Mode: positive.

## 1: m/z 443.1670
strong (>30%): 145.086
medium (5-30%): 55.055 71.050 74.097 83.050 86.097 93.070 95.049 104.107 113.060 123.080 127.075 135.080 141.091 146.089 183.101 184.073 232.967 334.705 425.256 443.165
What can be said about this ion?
By mass alone: 145.086 C7H13O3+, 141.091 C8H13O2+, 127.075 C7H11O2+, 123.080 C8H11O+, 113.060 C6H9O2+, 104.107 C5H14NO+, 95.049 C6H7O+, 93.070 C7H9+, 86.097 C5H12N+, 83.050 C5H7O+, 74.097 C4H12N+. tR 2.8 min.

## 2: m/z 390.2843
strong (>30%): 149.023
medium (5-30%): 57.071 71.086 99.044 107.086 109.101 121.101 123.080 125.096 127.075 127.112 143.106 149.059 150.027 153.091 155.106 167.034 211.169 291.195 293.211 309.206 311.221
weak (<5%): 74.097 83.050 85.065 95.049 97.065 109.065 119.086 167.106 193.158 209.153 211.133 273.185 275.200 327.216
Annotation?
Tentative composition C20H40NO6+. Estimated probability 0.78. tR 2.8 min.
Annotated peaks: 57.071 C4H9+; 71.086 C5H11+; 85.065 C5H9O+; 95.049 C6H7O+; 99.044 C5H7O2+; 107.086 C8H11+; 109.101 C8H13+; 121.101 C9H13+; 123.080 C8H11O+; 125.096 C8H13O+; 127.075 C7H11O2+; 127.112 C8H15O+; 143.106 C8H15O2+; 149.023 C8H5O3+; 149.059 C9H9O2+; 153.091 C9H13O2+; 155.106 C9H15O2+; 167.034 C8H7O4+; 193.158 C13H21O+; 209.153 C13H21O2+; 211.169 C13H23O2+; 273.185 C18H25O2+; 275.200 C18H27O2+; 293.211 C18H29O3+ (loss of C2H11NO3); 309.206 C18H29O4+ (loss of C2H11NO2); 311.221 C18H31O4+ (loss of C2H9NO2)

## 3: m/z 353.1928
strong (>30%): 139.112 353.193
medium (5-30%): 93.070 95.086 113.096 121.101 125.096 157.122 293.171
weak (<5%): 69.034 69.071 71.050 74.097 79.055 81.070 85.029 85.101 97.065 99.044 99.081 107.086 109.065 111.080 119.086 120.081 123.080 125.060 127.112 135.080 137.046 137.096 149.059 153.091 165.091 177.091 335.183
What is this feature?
Ranked ion formulas (unconfirmed): C15H25N6O4+, score 0.63; C15H33N2O3S2+, score 0.24; C17H30NaO6+, score 0.11. The first would be C15H24N6O4 as [M+H]+. If C15H25N6O4+: assigned ions: 335.183 C15H23N6O3+, 177.091 C11H13O2+, 165.091 C10H13O2+, 157.122 C9H17O2+, 153.091 C9H13O2+, 149.059 C9H9O2+, 139.112 C9H15O+, 137.096 C9H13O+, 137.046 C5H5N4O+, 135.080 C9H11O+, 127.112 C8H15O+, 125.096 C8H13O+, 125.060 C7H9O2+, 123.080 C8H11O+, 121.101 C9H13+, 120.081 C8H10N+, 119.086 C9H11+, 113.096 C7H13O+, 111.080 C7H11O+, 109.065 C7H9O+, 107.086 C8H11+, 99.081 C6H11O+, 99.044 C5H7O2+, 97.065 C6H9O+, 95.086 C7H11+, 93.070 C7H9+, 85.101 C6H13+, 85.029 C4H5O2+, 81.070 C6H9+, 79.055 C6H7+, 74.097 C4H12N+, 71.050 C4H7O+, 69.071 C5H9+, 69.034 C4H5O+. Mass differences fit H2O to 335.183. tR 2.9 min.

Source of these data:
Organism or sample type: Homo sapiens
Instrument: Q Exactive
Study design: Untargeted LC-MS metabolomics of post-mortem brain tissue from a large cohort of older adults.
Run details: material: brain tissue
Data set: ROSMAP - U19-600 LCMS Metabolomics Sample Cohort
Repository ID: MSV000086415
